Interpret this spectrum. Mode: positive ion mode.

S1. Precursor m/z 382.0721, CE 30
(382.0717 100) = C18H17NNaO5S+ (precursor); (161.1323 26); (85.0286 13) = C4H5O2+;
(297.1167 12); (95.0854 10) = C7H11+; (315.1268 10);
(232.0035 10) = C9H7NNaO3S+ (loss of C9H10O2); (359.1165 9); (81.0698 8) = C6H9+;
(179.1428 7); (281.1062 7); (206.0240 6);
(162.1355 6); (135.1167 6); (237.1157 6) = C16H15NO+•;
(196.0186 6) = C10H7NNaS+ (loss of C8H10O5); (261.1004 6) = C14H15NO4+•; (299.1167 5);
(341.1273 5); (109.1009 5) = C8H13+; (121.1009 5) = C9H13+;
(93.0697 5) = C7H9+; (173.0120 5); (341.1063 4);
(91.0541 4) = C7H7+; (159.1165 4) = C12H15+; (119.0852 4) = C9H11+;
(243.0903 4) = C14H13NO3+•
Interpretation: Composition C18H17NNaO5S+; not identified further. Likely class: Benzothiazepines. This ion alone may not settle the call.

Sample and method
Species named by the depositors: Homo sapiens
Title: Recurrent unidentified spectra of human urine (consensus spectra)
